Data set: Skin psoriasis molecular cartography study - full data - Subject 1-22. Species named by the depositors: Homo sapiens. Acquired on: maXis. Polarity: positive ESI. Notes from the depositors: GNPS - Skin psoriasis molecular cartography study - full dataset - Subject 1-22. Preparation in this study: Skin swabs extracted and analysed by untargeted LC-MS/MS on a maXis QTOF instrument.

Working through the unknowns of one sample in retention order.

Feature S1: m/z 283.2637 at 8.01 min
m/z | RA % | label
125.096 | 24 | C8H13O+
135.118 | 30 | C10H15+
153.129 | 25 | 
157.124 | 21 | 
167.143 | 21 | C11H19O+
177.164 | 22 | 
185.155 | 21 | 
247.242 | 76 | C18H31+
265.253 | 100 | C18H33O+
283.264 | 27 | C18H35O2+ (precursor)
Call: Likely the lipid FA 18:1 (C18H34O2, [M+H]+). A better scan would help confirm this. Confidence 0.75.

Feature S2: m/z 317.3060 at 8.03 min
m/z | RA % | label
85.107 | 4 | 
89.061 | 22 | 
97.104 | 4 | 
105.034 | 4 | 
107.041 | 5 | 
107.071 | 100 | C4H11O3+
127.082 | 5 | 
137.098 | 5 | 
149.058 | 11 | 
317.306 | 10 | C19H41O3+ (precursor)
Call: Ion formula probably C19H41O3+. A better scan would help confirm this. Confidence 0.68.
Possible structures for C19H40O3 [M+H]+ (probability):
- 11% 2-methoxy-3-pentadecoxypropan-1-ol, CCCCCCCCCCCCCCCOCC(CO)OC
- 5% 2-(2-pentadecoxyethoxy)ethanol, CCCCCCCCCCCCCCCOCCOCCO
- 84% other

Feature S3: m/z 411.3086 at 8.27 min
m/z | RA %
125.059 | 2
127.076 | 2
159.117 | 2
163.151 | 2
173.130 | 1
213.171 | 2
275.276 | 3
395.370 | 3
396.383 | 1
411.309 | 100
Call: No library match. No confident formula. Small ions: 159.117 C12H15+, 127.076 C7H11O2+.

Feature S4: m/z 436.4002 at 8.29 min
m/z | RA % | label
89.061 | 3 | 
133.086 | 11 | 
153.093 | 4 | 
195.123 | 18 | C8H19O5+
399.316 | 3 | 
401.341 | 2 | 
419.374 | 100 | C24H51O5+
420.379 | 27 | 
421.379 | 3 | 
436.399 | 2 | C24H54NO5+ (precursor)
Call: Ion formula probably C24H54NO5+. A better scan would help confirm this. Confidence 0.72.
Possible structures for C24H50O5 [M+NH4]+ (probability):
- 28% 2-[2-[2-(2-hexadecoxyethoxy)ethoxy]ethoxy]ethanol, CCCCCCCCCCCCCCCCOCCOCCOCCOCCO
- 4% 1-[2-[2-[2-(2-octoxyethoxy)ethoxy]ethoxy]ethoxy]octane, CCCCCCCCOCCOCCOCCOCCOCCCCCCCC
- 68% other

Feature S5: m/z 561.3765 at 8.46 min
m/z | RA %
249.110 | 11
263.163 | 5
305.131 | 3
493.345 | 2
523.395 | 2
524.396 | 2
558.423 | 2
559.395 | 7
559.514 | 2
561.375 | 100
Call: Ion formula probably C31H54NaO7+.

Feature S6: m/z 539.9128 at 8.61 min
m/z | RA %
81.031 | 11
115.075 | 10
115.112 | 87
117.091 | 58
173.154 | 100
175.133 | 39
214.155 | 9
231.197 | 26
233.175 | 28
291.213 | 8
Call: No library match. No confident formula. Small ions: 117.091 C6H13O2+, 115.112 C7H15O+.

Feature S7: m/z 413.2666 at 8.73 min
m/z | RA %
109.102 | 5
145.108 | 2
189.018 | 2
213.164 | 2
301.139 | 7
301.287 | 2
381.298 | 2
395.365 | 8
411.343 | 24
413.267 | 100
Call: The ion is C24H38NaO4+. A better scan would help confirm this.
